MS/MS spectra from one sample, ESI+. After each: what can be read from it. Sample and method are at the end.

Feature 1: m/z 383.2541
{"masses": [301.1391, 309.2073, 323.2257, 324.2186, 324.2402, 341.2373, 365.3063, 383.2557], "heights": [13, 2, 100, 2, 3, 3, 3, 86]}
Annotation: Best ion formula, uncertain: C20H40KO4+. This ion alone may not settle the call. Retention time: 3.2 min.

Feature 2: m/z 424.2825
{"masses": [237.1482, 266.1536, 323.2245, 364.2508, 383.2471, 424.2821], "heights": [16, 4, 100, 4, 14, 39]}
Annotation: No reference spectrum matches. Candidate ion formulas, none certain: C27H38NO3+ (80% of fragment height). Retention time: 3.3 min.

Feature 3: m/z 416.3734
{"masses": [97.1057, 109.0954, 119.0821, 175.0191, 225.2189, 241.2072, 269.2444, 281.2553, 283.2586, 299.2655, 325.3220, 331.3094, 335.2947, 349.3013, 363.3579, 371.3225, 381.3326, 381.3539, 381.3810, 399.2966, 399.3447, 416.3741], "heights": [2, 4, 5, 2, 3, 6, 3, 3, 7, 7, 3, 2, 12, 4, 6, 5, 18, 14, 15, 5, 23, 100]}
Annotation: Best ion formula, uncertain: C24H50NO4+. Retention time: 3.4 min.

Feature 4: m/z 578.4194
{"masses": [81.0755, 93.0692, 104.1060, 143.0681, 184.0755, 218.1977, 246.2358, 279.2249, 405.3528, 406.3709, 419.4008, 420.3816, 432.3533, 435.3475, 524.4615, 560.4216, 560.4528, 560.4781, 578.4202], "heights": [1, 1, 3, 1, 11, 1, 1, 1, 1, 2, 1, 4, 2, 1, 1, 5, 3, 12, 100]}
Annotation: Best ion formula, uncertain: C30H61NO7P+. Retention time: 3.4 min.
Annotated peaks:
  93.0692 = C7H9+
  104.1060 = C5H14NO+
  184.0755 = C12H10NO+
  420.3816 = C27H50NO2+
  435.3475 = C27H47O4+
  578.4202 = C30H61NO7P+ (precursor)

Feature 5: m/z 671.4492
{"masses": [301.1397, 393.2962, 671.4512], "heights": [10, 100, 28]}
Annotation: Best ion formula, uncertain: C38H64NaO8+. Retention time: 3.4 min.
Annotated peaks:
  301.1397 = C16H22NaO4+
  393.2962 = C22H42NaO4+
  671.4512 = C38H64NaO8+ (precursor)

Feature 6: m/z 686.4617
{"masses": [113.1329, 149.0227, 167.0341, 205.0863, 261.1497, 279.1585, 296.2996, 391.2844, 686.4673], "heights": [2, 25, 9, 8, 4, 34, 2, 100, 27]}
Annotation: Best ion formula, uncertain: C40H64NO8+. This ion alone may not settle the call. Retention time: 3.4 min.
Annotated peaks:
  149.0227 = C8H5O3+
  167.0341 = C8H7O4+
  205.0863 = C12H13O3+
  279.1585 = C16H23O4+
  391.2844 = C24H39O4+
  686.4673 = C40H64NO8+ (precursor)

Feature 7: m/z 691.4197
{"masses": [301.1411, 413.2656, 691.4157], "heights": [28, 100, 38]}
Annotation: Best ion formula, uncertain: C40H60NaO8+. A better scan would help confirm this. Retention time: 3.4 min.
Annotated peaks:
  301.1411 = C16H22NaO4+
  413.2656 = C24H38NaO4+
  691.4157 = C40H60NaO8+ (precursor)

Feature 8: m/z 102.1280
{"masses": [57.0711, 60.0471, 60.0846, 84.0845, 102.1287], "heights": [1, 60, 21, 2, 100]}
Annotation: Best ion formula, uncertain: C6H16N+. Retention time: 3.4 min.

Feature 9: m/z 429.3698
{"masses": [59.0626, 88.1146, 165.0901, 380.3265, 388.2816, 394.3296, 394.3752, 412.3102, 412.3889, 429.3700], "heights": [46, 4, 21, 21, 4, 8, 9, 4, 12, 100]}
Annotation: Best ion formula, uncertain: C24H49N2O4+. This ion alone may not settle the call. Retention time: 3.4 min.

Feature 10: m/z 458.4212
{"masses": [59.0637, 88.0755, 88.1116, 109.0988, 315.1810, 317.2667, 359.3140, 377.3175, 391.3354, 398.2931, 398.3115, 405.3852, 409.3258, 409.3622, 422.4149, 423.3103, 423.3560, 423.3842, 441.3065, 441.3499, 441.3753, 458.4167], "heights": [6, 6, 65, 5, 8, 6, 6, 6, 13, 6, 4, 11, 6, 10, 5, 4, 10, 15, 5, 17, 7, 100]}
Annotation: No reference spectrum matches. Candidate ion formulas, none certain: C27H56NO4+ (31% of fragment height). Neutral losses: H2O + NH3 to 423.3842. Low-mass fragments fit 88.1116 C5H14N+, 88.0755 C4H10NO+. Retention time: 3.4 min.

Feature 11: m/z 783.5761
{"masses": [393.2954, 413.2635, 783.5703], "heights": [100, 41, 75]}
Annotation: Likely formula C46H80O8 ([M+Na]+, ion C46H80NaO8+). Retention time: 3.4 min.
Annotated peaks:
  393.2954 = C22H42NaO4+
  413.2635 = C24H38NaO4+
  783.5703 = C46H80NaO8+ (precursor)

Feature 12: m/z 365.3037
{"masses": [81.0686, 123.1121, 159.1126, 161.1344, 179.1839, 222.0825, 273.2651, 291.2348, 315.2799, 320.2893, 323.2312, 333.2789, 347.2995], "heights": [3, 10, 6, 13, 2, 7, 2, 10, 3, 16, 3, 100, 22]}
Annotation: Best ion formula, uncertain: C23H41O3+. A better scan would help confirm this. Retention time: 3.5 min.
Annotated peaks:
  333.2789 = C22H37O2+ (loss of CH4O)

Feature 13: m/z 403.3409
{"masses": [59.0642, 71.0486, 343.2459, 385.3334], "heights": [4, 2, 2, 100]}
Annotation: Tentatively [3-hydroxy-2,2-bis(hydroxymethyl)propyl] octadecanoate, CCCCCCCCCCCCCCCCCC(=O)OCC(CO)(CO)CO or a related isomer (C23H46O5, [M+H]+). Retention time: 3.5 min.
Chance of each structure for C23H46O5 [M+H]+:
  22% [3-hydroxy-2,2-bis(hydroxymethyl)propyl] octadecanoate, CCCCCCCCCCCCCCCCCC(=O)OCC(CO)(CO)CO
  6% CC(CCC(C(=O)OCC(CO)(CO)CO)C(C)CC(C)(C)C)CC(C)(C)C
  72% something else
Annotated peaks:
  385.3334 = C23H45O4+ (loss of H2O)

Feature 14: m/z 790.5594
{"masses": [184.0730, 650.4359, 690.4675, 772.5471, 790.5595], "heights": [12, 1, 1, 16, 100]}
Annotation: Best ion formula, uncertain: C42H81NO10P+. Retention time: 3.5 min.
Annotated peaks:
  184.0730 = C5H15NO4P+
  650.4359 = C33H65NO9P+
  690.4675 = C36H69NO9P+
  772.5471 = C42H79NO9P+ (loss of H2O)
  790.5595 = C42H81NO10P+ (precursor)

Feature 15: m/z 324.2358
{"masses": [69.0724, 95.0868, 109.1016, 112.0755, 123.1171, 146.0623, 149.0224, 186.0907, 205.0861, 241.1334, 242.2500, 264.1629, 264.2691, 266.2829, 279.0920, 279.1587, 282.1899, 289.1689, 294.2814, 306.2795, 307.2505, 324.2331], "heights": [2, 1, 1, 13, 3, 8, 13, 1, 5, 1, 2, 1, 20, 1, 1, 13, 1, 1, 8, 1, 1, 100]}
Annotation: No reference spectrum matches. No confident formula. Low-mass fragments fit 123.1171 C9H15+, 109.1016 C8H13+. Retention time: 3.6 min.

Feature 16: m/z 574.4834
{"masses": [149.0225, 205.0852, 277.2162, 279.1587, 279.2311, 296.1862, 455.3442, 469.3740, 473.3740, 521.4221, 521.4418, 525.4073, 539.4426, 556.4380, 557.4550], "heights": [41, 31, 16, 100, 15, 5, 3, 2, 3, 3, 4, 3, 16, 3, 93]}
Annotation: Best ion formula, uncertain: C36H64NO4+. Retention time: 3.6 min.
Annotated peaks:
  149.0225 = C8H5O3+
  205.0852 = C12H13O3+
  277.2162 = C18H29O2+
  279.1587 = C16H23O4+
  279.2311 = C18H31O2+
  296.1862 = C16H26NO4+
  539.4426 = C36H59O3+ (loss of H2O + NH3)
  557.4550 = C36H61O4+ (loss of NH3)

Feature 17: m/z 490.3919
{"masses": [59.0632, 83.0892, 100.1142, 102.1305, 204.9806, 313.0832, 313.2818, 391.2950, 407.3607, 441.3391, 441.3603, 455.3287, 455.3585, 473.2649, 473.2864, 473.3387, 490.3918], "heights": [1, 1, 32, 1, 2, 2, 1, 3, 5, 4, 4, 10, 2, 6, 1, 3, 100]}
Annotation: Best ion formula, uncertain: C30H52NO4+. A better scan would help confirm this. Retention time: 3.7 min.

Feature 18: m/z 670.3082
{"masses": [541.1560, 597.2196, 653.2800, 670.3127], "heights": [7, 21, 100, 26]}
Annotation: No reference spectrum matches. Candidate ion formulas, none certain: C32H48NO14+ (95% of fragment height). Neutral losses: NH3 to 653.2800. Retention time: 3.7 min.

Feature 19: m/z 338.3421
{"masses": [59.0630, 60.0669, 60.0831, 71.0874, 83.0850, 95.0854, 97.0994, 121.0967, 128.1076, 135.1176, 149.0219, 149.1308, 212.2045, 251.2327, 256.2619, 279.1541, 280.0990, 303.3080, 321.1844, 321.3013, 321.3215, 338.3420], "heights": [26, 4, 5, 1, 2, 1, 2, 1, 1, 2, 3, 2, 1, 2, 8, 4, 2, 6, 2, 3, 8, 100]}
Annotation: Composition C22H44NO+; not identified further. A better scan would help confirm this. Retention time: 3.8 min.

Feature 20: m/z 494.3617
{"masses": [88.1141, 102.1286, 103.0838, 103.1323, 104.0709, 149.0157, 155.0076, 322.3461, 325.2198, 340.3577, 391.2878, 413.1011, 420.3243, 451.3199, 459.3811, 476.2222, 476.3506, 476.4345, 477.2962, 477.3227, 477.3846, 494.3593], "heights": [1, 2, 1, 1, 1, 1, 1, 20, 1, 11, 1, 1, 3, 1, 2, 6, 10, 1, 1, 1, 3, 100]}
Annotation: Likely the lipid LPE O-20:1 (C25H52NO6P, [M+H]+). Retention time: 3.8 min.
Annotated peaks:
  102.1286 = C6H16N+
  104.0709 = C4H10NO2+
  322.3461 = C22H44N+
  340.3577 = C22H46NO+
  420.3243 = C22H47NO4P+ (loss of C3H6O2)
  451.3199 = C23H48O6P+ (loss of C2H5N)
  476.3506 = C25H51NO5P+ (loss of H2O)
  494.3593 = C25H53NO6P+ (precursor)

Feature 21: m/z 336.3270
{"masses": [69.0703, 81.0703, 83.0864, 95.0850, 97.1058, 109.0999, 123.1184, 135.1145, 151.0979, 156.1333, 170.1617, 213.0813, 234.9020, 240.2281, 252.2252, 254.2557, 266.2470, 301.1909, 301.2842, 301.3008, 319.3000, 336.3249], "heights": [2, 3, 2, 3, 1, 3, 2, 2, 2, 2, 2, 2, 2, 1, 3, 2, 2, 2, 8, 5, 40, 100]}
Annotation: Best ion formula, uncertain: C22H42NO+. A better scan would help confirm this. Retention time: 3.9 min.
Annotated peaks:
  69.0703 = C5H9+
  81.0703 = C6H9+
  83.0864 = C6H11+
  95.0850 = C7H11+
  266.2470 = C17H32NO+ (loss of C5H10)
  319.3000 = C22H39O+ (loss of NH3)
  336.3249 = C22H42NO+ (precursor)

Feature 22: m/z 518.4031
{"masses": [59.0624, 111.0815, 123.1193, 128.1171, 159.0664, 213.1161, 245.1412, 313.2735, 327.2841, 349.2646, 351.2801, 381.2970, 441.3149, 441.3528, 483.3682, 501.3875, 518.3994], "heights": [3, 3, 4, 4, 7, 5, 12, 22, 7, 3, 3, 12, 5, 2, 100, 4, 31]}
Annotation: Best ion formula, uncertain: C28H56NO7+. Retention time: 3.9 min.
Annotated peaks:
  245.1412 = C15H19NO2+•
  313.2735 = C19H37O3+
  483.3682 = C28H51O6+ (loss of H2O + NH3)
  518.3994 = C28H56NO7+ (precursor)

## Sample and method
Method: positive mode QTOF lipidomics
Run type: pooled QC
Title: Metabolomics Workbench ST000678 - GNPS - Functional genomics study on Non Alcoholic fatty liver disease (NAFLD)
